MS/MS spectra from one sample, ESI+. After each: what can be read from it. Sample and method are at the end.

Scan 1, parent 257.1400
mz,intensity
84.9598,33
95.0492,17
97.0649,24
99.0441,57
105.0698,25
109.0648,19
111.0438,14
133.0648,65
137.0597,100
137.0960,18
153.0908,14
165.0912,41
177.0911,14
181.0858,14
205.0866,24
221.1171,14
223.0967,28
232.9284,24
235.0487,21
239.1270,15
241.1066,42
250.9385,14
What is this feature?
Likely formula C13H20O5 ([M+H]+, ion C13H21O5+). Confidence 0.79. It comes off at 1.8 min.

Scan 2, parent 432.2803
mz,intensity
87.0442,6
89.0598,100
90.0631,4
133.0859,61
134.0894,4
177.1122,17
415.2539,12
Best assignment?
Losses from the precursor: NH3 to 415.2539. Likely Nonaethylene glycol, OCCOCCOCCOCCOCCOCCOCCOCCOCCO (C18H38O10, [M+NH4]+). Class: Organooxygen compounds. Confidence 0.88. It comes off at 1.9 min.
Chance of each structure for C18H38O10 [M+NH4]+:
  Nonaethylene glycol, OCCOCCOCCOCCOCCOCCOCCOCCOCCO: 0.88
  something else: 0.12

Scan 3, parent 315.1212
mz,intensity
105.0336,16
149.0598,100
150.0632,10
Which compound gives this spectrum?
Likely Diethylene glycol dibenzoate, O=C(OCCOCCOC(=O)c1ccccc1)c1ccccc1 (C18H18O5, [M+H]+). Confidence 0.84. It comes off at 1.8 min.
Chance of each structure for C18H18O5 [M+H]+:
  Diethylene glycol dibenzoate, O=C(OCCOCCOC(=O)c1ccccc1)c1ccccc1: 0.84
  something else: 0.16

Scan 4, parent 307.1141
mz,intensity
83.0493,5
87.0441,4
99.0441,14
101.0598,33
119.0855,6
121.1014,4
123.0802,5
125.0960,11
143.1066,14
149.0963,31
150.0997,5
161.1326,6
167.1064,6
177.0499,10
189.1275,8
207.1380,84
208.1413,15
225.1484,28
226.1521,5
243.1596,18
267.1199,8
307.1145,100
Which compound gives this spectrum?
Tentative composition C14H20NaO6+. Another ion of the same compound would help confirm this. Confidence 0.62. It comes off at 1.8 min.

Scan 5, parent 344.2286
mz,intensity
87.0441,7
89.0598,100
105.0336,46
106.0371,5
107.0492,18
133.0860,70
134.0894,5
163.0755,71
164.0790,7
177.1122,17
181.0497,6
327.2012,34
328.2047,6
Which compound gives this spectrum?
Losses from the precursor: NH3 to 327.2012. Likely heptaethylene glycol, OCCOCCOCCOCCOCCOCCOCCO (C14H30O8, [M+NH4]+). Class: Organooxygen compounds. Confidence 0.88. It comes off at 1.8 min.
Chance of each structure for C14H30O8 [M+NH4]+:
  heptaethylene glycol, OCCOCCOCCOCCOCCOCCOCCO: 0.88
  something else: 0.12

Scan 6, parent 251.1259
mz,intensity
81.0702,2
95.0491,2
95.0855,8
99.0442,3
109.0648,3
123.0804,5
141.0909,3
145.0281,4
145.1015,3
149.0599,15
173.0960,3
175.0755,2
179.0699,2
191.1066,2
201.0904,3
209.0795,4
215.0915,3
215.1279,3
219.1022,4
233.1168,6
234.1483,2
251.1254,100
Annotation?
Losses from the precursor: C3H6 to 209.0795. Likely formula C12H20O4 ([M+Na]+, ion C12H20NaO4+). A better scan would help confirm this. Confidence 0.83. It comes off at 1.9 min.

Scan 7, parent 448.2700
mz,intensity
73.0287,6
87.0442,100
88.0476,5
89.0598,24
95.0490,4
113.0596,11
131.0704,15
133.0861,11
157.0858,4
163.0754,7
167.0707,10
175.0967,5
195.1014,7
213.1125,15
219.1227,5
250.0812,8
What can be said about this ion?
Formula candidates: C25H38NO6+ 0.56. If C25H38NO6+: fragments: 213.1125 C11H17O4+, 167.0707 C9H11O3+, 163.0754 C10H11O2+, 131.0704 C6H11O3+, 113.0596 C6H9O2+, 87.0442 C4H7O2+. It comes off at 1.8 min.

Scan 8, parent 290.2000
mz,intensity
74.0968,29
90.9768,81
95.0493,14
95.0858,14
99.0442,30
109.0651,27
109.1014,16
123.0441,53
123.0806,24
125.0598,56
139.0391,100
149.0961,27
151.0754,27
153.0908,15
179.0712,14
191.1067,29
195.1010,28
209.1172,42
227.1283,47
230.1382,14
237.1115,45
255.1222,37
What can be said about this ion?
Fragments with one fitting formula: 109.1014 C8H13+, 95.0858 C7H11+, 74.0968 C4H12N+. It comes off at 1.8 min.

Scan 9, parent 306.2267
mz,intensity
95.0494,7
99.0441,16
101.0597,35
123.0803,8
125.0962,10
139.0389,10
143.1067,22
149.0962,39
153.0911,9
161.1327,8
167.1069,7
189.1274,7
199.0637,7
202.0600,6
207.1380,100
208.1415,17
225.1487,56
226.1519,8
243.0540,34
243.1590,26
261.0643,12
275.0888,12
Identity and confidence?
Fragment formulas: 225.1487 C13H21O3+, 207.1380 C13H19O2+. Likely formula C15H28O5 ([M+NH4]+, ion C15H32NO5+). Confidence 0.86. It comes off at 1.9 min.

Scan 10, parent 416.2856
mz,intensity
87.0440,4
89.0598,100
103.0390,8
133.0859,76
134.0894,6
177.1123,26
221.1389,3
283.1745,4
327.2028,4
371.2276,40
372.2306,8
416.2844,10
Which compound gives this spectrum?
Losses from the precursor: C2H7N to 371.2276. Likely formula C18H38O9 ([M+NH4]+, ion C18H42NO9+). Class: Organooxygen compounds. Confidence 0.84. It comes off at 1.8 min.
Chance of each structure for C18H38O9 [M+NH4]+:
  3,6,9,12,15,18,21,24-octaoxahexacosan-1-ol, CCOCCOCCOCCOCCOCCOCCOCCOCCO: 0.41
  something else: 0.59

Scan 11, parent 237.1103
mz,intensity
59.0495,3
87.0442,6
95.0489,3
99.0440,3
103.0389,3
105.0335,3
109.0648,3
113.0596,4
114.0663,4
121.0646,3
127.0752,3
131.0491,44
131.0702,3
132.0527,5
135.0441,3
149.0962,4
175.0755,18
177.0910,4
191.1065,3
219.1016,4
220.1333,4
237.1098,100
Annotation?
Likely formula C11H18O4 ([M+Na]+, ion C11H18NaO4+). Another ion of the same compound would help confirm this. Confidence 0.82. It comes off at 1.8 min.

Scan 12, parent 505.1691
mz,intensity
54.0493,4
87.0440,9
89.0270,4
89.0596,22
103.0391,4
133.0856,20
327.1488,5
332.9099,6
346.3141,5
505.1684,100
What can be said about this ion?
Likely formula C23H30O11 ([M+Na]+, ion C23H30NaO11+). Another ion of the same compound would help confirm this. Confidence 0.85. It comes off at 1.9 min.

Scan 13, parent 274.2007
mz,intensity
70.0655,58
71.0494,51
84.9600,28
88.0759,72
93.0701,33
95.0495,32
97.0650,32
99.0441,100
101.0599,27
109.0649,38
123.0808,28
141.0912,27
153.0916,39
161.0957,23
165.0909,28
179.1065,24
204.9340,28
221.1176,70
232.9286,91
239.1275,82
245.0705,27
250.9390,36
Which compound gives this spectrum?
Likely formula C14H28NO4 ([M]+, ion C14H28NO4+). A better scan would help confirm this. Confidence 0.73. It comes off at 1.9 min.

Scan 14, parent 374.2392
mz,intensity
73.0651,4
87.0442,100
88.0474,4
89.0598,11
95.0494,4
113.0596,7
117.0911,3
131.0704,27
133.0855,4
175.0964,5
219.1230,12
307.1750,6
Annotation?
Assigned ions: 131.0704 C6H11O3+, 89.0598 C4H9O2+, 87.0442 C4H7O2+. Tentative composition C15H36NO9+. Confidence 0.66. It comes off at 1.8 min.
Chance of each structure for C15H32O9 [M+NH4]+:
  COC(O)COCCOCCOCCOCCOCCOCCO: 0.41
  something else: 0.59

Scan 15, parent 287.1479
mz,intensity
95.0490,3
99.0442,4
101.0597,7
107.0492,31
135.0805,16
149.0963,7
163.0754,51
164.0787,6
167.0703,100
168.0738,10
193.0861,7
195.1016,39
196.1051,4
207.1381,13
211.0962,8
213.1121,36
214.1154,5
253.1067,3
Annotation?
Fragments: 195.1016 C11H15O3+, 167.0703 C9H11O3+. Likely formula C14H22O6 ([M+H]+, ion C14H23O6+). Confidence 0.87. It comes off at 1.8 min.
Chance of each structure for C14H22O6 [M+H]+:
  COc1cc(CCCO)cc(OC)c1OC(CO)CO: 0.14
  something else: 0.86

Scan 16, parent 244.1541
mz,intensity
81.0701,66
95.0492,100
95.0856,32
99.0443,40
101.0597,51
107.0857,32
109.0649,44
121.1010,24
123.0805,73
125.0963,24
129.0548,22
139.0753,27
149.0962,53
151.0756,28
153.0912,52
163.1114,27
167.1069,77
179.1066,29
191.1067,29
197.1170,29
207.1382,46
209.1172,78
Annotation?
Losses from the precursor: H2O + NH3 to 209.1172, C3H9NO2 to 153.0912. Likely formula C12H18O4 ([M+NH4]+, ion C12H22NO4+). Confidence 0.86. It comes off at 1.8 min.

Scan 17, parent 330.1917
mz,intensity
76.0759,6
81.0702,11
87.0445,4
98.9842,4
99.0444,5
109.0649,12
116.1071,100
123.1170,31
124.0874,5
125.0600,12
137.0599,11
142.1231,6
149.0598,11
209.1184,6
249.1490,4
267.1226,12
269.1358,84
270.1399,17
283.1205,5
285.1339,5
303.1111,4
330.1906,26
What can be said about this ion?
Assigned ions: 267.1226 C14H19O5+, 123.1170 C9H15+, 116.1071 C6H14NO+, 109.0649 C7H9O+. Tentative composition C16H28NO6+. Confidence 0.85. It comes off at 1.9 min.

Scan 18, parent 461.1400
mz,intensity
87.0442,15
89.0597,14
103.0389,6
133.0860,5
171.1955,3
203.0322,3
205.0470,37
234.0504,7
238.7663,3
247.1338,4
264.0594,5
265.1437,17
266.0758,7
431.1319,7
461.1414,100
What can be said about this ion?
Tentative composition C21H26NaO10+. The call may need more than this one scan. Confidence 0.52. It comes off at 1.9 min.

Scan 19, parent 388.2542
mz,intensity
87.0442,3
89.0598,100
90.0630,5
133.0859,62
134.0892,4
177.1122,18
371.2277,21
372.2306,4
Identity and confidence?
Losses from the precursor: NH3 to 371.2277. Assigned ions: 133.0859 C6H13O3+, 89.0598 C4H9O2+. Likely Octaethylene glycol, OCCOCCOCCOCCOCCOCCOCCOCCO (C16H34O9, [M+NH4]+). Class: Organooxygen compounds. Confidence 0.90. It comes off at 1.8 min.
Chance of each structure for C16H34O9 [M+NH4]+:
  Octaethylene glycol, OCCOCCOCCOCCOCCOCCOCCOCCO: 0.90
  something else: 0.10

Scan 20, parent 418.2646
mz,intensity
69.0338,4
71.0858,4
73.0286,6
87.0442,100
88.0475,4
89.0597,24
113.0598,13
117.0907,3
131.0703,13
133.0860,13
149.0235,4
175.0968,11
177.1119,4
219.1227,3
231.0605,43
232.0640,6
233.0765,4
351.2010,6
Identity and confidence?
Fragments: 89.0597 C4H9O2+, 87.0442 C4H7O2+. Likely formula C17H36O10 ([M+NH4]+, ion C17H40NO10+). Confidence 0.75. It comes off at 1.9 min.
Chance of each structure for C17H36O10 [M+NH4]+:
  COC(O)COCCOCCOCCOCCOCCOCCOCCO: 0.16
  something else: 0.84

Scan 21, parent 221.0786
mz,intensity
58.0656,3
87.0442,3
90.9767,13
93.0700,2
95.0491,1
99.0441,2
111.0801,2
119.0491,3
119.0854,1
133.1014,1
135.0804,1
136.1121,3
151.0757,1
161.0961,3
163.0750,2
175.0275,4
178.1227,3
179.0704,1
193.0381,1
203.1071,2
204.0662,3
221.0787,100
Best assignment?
Tentative composition C10H14NaO4+. It comes off at 1.8 min.

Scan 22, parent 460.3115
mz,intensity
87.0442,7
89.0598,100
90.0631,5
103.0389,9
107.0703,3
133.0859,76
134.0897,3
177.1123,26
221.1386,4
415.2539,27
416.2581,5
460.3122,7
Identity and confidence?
Losses from the precursor: C2H7N to 415.2539. Main product ions: 415.2539 C18H39O10+, 177.1123 C8H17O4+, 133.0859 C6H13O3+, 89.0598 C4H9O2+. [M+NH4]+ of C20H42O10; best candidate, uncertain: PEG-10EO, CCOCCOCCOCCOCCOCCOCCOCCOCCOCCO. Class: Organooxygen compounds. Confidence 0.55. It comes off at 1.9 min.
Chance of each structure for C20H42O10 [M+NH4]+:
  PEG-10EO, CCOCCOCCOCCOCCOCCOCCOCCOCCOCCO: 0.55
  something else: 0.45

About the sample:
Species: Homo sapiens
Instrument: Q Exactive
Sample metadata: time: day 6; material: oral cavity swab; method: C18 reverse phase, positive ESI, Q Exactive; extract: ethanol-water (9:1)
Repository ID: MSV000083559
